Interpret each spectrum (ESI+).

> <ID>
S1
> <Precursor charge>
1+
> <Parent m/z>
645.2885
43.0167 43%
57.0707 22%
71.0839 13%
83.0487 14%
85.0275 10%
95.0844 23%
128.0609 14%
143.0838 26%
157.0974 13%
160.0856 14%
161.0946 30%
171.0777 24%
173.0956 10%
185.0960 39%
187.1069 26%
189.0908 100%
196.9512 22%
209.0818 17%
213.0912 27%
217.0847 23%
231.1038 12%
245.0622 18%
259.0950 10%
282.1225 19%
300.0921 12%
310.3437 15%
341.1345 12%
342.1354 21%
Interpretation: C32H46NaO12+; most likely C32H46O12 as [M+Na]+. No structure assigned. This ion alone may not settle the call. Estimated probability 0.82. RT = 3.7 min.
Fragment ions: 341.1345 C18H22NaO5+ | 259.0950 C15H15O4+ | 245.0622 C8H14NaO7+ | 217.0847 C13H13O3+ | 213.0912 C14H13O2+ | 189.0908 C12H13O2+ | 185.0960 C13H13O+ | 173.0956 C12H13O+ | 171.0777 C10H12NaO+ | 161.0946 C11H13O+ | 128.0609 C10H8+• | 95.0844 C7H11+ | 85.0275 C4H5O2+ | 83.0487 C5H7O+ | 43.0167 C2H3O+

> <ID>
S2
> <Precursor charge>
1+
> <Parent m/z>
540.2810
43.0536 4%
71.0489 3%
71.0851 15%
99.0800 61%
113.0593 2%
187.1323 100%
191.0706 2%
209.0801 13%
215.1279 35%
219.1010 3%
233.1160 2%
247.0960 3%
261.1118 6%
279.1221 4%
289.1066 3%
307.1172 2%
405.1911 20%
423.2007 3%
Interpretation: C27H42NO10+; most likely C27H38O10 as [M+NH4]+. No structure assigned. Class: Benzodioxoles. Estimated probability 0.89. RT = 3.8 min.
Candidates for C27H38O10 [M+NH4]+, with the chance of each: Neohelmanthicin C, CC=C(C)C(=O)OC(c1cc(OC)c2c(c1)OCO2)C(C)OC(=O)C(C)(O)C(C)OC(=O)CCCCC 0.48 | other 0.52
Fragment ions: 261.1118 C15H17O4+ | 215.1279 C11H19O4+ | 209.0801 C11H13O4+ | 187.1323 C10H19O3+ | 99.0800 C6H11O+ | 71.0851 C5H11+

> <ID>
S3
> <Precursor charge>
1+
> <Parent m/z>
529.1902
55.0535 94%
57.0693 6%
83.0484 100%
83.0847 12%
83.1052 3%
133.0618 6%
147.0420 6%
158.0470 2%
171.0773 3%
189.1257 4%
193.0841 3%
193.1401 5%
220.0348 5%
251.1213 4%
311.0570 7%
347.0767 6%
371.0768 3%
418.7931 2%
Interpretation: By mass alone: 83.0847 C6H11+, 57.0693 C4H9+, 55.0535 C4H7+. RT = 3.7 min

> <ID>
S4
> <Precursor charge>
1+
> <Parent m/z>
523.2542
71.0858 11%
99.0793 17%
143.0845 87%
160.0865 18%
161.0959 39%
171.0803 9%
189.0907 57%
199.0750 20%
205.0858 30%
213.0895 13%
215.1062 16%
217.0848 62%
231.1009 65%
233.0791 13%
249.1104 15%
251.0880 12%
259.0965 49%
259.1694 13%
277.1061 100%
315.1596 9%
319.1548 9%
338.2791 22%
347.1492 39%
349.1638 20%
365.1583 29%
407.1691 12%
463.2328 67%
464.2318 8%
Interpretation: C27H39O10+; most likely C27H38O10 as [M+H]+. No structure assigned. Estimated probability 0.71. RT = 3.6 min.
Fragment ions: 463.2328 C25H35O8+ (loss of C2H4O2) | 407.1691 C21H27O8+ (loss of C6H12O2) | 365.1583 C19H25O7+ (loss of C8H14O3) | 349.1638 C19H25O6+ (loss of C8H14O4) | 347.1492 C19H23O6+ (loss of C8H16O4) | 277.1061 C15H17O5+ | 259.1694 C17H23O2+ | 259.0965 C15H15O4+ | 249.1104 C14H17O4+ | 233.0791 C13H13O4+ | 231.1009 C14H15O3+ | 217.0848 C13H13O3+ | 215.1062 C14H15O2+ | 213.0895 C14H13O2+ | 205.0858 C12H13O3+ | 199.0750 C13H11O2+ | 189.0907 C12H13O2+ | 171.0803 C12H11O+ | 161.0959 C11H13O+ | 143.0845 C11H11+ | 99.0793 C6H11O+ | 71.0858 C5H11+

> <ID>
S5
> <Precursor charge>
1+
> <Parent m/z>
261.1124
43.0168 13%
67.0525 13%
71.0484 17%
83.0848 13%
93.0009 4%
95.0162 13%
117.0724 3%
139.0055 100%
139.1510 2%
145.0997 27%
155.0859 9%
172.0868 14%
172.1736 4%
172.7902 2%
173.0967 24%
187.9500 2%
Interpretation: The ion is C15H17O4+. This scan alone may not settle the call. Some main peaks are unassigned, so the spectrum may be mixed. RT = 3.6 min

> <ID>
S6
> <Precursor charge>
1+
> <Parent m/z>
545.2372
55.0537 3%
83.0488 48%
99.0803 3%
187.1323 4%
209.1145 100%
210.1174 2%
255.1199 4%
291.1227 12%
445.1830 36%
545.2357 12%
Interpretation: Likely Neohelmanthicin C, CC=C(C)C(=O)OC(c1cc(OC)c2c(c1)OCO2)C(C)OC(=O)C(C)(O)C(C)OC(=O)CCCCC (C27H38O10, [M+Na]+). Class: Benzodioxoles. Estimated probability 0.73. RT = 3.8 min.
Candidates for C27H38O10 [M+Na]+, with the chance of each: Neohelmanthicin C, CC=C(C)C(=O)OC(c1cc(OC)c2c(c1)OCO2)C(C)OC(=O)C(C)(O)C(C)OC(=O)CCCCC 0.73 | other 0.27
Fragment ions: 545.2357 C27H38NaO10+ precursor | 291.1227 C16H19O5+ from *C(C)C(OC(=O)C(C)=CC)c1cc(OC)c2c(c1)OCO2 | 209.1145 C10H18NaO3+ | 83.0488 C5H7O+ from *C(=O)C(C)=CC

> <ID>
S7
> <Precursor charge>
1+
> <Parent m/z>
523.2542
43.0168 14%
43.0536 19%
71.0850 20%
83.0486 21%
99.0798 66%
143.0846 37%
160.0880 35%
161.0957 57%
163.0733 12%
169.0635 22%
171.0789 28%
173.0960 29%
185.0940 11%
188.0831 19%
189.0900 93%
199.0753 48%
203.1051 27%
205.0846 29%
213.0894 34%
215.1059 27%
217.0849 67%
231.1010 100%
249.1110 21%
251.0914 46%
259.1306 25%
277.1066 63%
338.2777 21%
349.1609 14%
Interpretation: Best ion formula, uncertain: C27H39O10+. Estimated probability 0.72. RT = 3.6 min.
Fragment ions: 277.1066 C15H17O5+ | 259.1306 C16H19O3+ | 251.0914 C13H15O5+ | 249.1110 C14H17O4+ | 231.1010 C14H15O3+ | 217.0849 C13H13O3+ | 215.1059 C14H15O2+ | 213.0894 C14H13O2+ | 205.0846 C12H13O3+ | 203.1051 C13H15O2+ | 199.0753 C13H11O2+ | 189.0900 C12H13O2+ | 188.0831 C12H12O2+• | 173.0960 C12H13O+ | 171.0789 C12H11O+ | 169.0635 C12H9O+ | 161.0957 C11H13O+ | 160.0880 C11H12O+• | 143.0846 C11H11+ | 99.0798 C6H11O+ | 83.0486 C5H7O+ | 71.0850 C5H11+ | 43.0536 C3H7+ | 43.0168 C2H3O+

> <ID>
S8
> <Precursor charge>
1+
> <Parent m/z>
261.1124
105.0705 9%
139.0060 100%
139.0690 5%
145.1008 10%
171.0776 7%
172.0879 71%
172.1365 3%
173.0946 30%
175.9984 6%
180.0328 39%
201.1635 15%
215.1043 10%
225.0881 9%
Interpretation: Best ion formula, uncertain: C15H17O4+. This scan alone may not settle the call. Some main peaks are unassigned, so the spectrum may be mixed. RT = 3.6 min

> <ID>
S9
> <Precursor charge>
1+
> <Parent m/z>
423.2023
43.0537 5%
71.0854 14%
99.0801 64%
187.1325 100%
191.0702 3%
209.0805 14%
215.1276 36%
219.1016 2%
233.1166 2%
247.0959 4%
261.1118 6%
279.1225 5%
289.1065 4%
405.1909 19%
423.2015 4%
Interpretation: Best ion formula, uncertain: C22H31O8+. This scan alone may not settle the call. Estimated probability 0.74. RT = 3.7 min.
Fragment ions: 423.2015 C22H31O8+ precursor | 405.1909 C22H29O7+ (loss of H2O) | 279.1225 C15H19O5+ (loss of C7H12O3) | 261.1118 C15H17O4+ (loss of C7H14O4) | 215.1276 C11H19O4+ | 209.0805 C11H13O4+ | 187.1325 C10H19O3+ | 99.0801 C6H11O+ | 71.0854 C5H11+ | 43.0537 C3H7+

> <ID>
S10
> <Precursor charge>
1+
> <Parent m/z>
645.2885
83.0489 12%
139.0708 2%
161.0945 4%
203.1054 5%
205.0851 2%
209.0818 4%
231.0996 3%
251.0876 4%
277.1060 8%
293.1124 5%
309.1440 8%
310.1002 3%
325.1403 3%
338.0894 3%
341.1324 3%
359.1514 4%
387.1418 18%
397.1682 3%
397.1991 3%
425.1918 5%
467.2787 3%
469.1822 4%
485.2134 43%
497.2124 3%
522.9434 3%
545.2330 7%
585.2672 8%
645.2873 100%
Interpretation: Best ion formula, uncertain: C32H46NaO12+. Estimated probability 0.55. RT = 3.7 min.
Candidates for C32H46O12 [M+Na]+, with the chance of each: thapsigargicin, CC=C(C)C(=O)OC1C(C)=C2C(C1OC(=O)CCCCC)C(C)(OC(C)=O)CC(OC(=O)CCC)C1(O)C2OC(=O)C1(C)O 0.14 | Thapsitranstagin, CC=C(C)C(=O)OC1C(C)=C2C(C1OC(=O)CC(C)C)C(C)(OC(C)=O)CC(OC(=O)C(C)CC)C1(O)C2OC(=O)C1(C)O 0.04 | other 0.82
Fragment ions: 645.2873 C32H46NaO12+ precursor | 497.2124 C26H34NaO8+ (loss of C6H12O4) | 469.1822 C24H30NaO8+ (loss of C8H16O4) | 467.2787 C29H39O5+ (loss of C3H7NaO7) | 359.1514 C13H27O11+ | 309.1440 C18H22NaO3+ | 293.1124 C17H18NaO3+ | 277.1060 C15H17O5+ | 251.0876 C11H16NaO5+ | 231.0996 C14H15O3+ | 205.0851 C12H13O3+ | 203.1054 C13H15O2+ | 161.0945 C11H13O+ | 83.0489 C5H7O+

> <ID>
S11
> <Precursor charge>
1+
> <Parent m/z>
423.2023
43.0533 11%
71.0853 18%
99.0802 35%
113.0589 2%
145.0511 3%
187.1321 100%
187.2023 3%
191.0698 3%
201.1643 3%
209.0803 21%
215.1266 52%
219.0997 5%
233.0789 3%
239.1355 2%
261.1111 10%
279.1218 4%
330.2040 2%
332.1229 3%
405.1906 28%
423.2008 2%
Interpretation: Best ion formula, uncertain: C22H31O8+. This scan alone may not settle the call. Estimated probability 0.60. RT = 3.7 min.
Fragment ions: 423.2008 C22H31O8+ precursor | 405.1906 C22H29O7+ (loss of H2O) | 279.1218 C15H19O5+ (loss of C7H12O3) | 261.1111 C15H17O4+ (loss of C7H14O4) | 219.0997 C13H15O3+ | 215.1266 C11H19O4+ | 209.0803 C11H13O4+ | 187.1321 C10H19O3+ | 99.0802 C6H11O+ | 71.0853 C5H11+ | 43.0533 C3H7+

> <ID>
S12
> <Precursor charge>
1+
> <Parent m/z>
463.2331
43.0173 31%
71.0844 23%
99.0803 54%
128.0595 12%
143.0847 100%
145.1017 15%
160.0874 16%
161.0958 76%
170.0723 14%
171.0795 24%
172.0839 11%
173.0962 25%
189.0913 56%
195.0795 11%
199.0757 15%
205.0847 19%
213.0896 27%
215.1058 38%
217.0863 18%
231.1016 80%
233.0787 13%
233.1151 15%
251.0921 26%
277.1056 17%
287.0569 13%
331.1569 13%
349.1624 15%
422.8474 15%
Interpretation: Best ion formula, uncertain: C25H35O8+. This scan alone may not settle the call. Estimated probability 0.81. RT = 3.6 min.
Fragment ions: 349.1624 C19H25O6+ (loss of C6H10O2) | 277.1056 C15H17O5+ (loss of C10H18O3) | 233.1151 C14H17O3+ | 233.0787 C13H13O4+ | 231.1016 C14H15O3+ | 215.1058 C14H15O2+ | 213.0896 C14H13O2+ | 205.0847 C12H13O3+ | 195.0795 C14H11O+ | 173.0962 C12H13O+ | 171.0795 C12H11O+ | 170.0723 C12H10O+• | 161.0958 C11H13O+ | 160.0874 C11H12O+• | 143.0847 C11H11+ | 99.0803 C6H11O+ | 71.0844 C5H11+ | 43.0173 C2H3O+

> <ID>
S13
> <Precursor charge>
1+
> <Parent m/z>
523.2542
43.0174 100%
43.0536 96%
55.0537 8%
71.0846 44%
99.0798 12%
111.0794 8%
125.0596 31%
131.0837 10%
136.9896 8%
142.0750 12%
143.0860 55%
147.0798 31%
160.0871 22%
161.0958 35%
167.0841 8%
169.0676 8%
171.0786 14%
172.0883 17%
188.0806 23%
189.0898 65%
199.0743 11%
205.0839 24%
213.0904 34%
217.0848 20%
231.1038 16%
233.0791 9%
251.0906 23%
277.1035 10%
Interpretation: Best ion formula, uncertain: C27H39O10+. Estimated probability 0.80. RT = 3.6 min.
Fragment ions: 251.0906 C13H15O5+ | 233.0791 C13H13O4+ | 217.0848 C13H13O3+ | 213.0904 C14H13O2+ | 205.0839 C12H13O3+ | 199.0743 C13H11O2+ | 189.0898 C12H13O2+ | 172.0883 C12H12O+• | 167.0841 C13H11+ | 161.0958 C11H13O+ | 160.0871 C11H12O+• | 147.0798 C10H11O+ | 125.0596 C7H9O2+ | 111.0794 C7H11O+ | 99.0798 C6H11O+ | 71.0846 C5H11+ | 55.0537 C4H7+ | 43.0536 C3H7+ | 43.0174 C2H3O+

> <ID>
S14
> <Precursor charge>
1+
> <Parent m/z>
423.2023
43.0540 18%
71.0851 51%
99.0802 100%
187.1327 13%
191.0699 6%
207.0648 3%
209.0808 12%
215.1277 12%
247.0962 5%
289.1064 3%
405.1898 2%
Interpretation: Best ion formula, uncertain: C22H31O8+. This scan alone may not settle the call. Estimated probability 0.74. RT = 3.7 min.
Fragment ions: 247.0962 C14H15O4+ (loss of C8H16O4) | 215.1277 C11H19O4+ | 209.0808 C11H13O4+ | 191.0699 C11H11O3+ | 187.1327 C10H19O3+ | 99.0802 C6H11O+ | 71.0851 C5H11+ | 43.0540 C3H7+

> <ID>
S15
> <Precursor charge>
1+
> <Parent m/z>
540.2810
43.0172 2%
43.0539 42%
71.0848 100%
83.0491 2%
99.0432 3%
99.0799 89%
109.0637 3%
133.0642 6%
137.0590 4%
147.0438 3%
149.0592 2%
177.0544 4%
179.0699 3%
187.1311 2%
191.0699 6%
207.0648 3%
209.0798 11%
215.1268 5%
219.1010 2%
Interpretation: [M+NH4]+ of C27H38O10; a weak lead is Neohelmanthicin C, CC=C(C)C(=O)OC(c1cc(OC)c2c(c1)OCO2)C(C)OC(=O)C(C)(O)C(C)OC(=O)CCCCC or something close to it. Class: Benzodioxoles. Estimated probability 0.51. RT = 3.8 min.
Candidates for C27H38O10 [M+NH4]+, with the chance of each: Neohelmanthicin C, CC=C(C)C(=O)OC(c1cc(OC)c2c(c1)OCO2)C(C)OC(=O)C(C)(O)C(C)OC(=O)CCCCC 0.33 | other 0.67
Fragment ions: 215.1268 C11H19O4+ | 209.0798 C11H13O4+ | 191.0699 C11H11O3+ | 177.0544 C10H9O3+ | 133.0642 C9H9O+ | 99.0799 C6H11O+ | 71.0848 C5H11+ | 43.0539 C3H7+

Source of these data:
Sample origin: Thapsia garganica
Preparation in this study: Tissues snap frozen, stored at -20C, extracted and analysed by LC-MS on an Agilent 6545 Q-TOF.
Study: Thapsia Chemical Defense
